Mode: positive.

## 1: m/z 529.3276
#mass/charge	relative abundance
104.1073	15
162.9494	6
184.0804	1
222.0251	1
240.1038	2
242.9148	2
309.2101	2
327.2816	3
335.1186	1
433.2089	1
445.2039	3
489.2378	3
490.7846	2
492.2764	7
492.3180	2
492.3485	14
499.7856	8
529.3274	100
Best ion formula, uncertain: C26H51NaO7P+. This ion alone may not settle the call. RT 122 s.

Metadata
Sample origin: Homo sapiens
Method: QTOF positive mode
Material: plasma
Dataset: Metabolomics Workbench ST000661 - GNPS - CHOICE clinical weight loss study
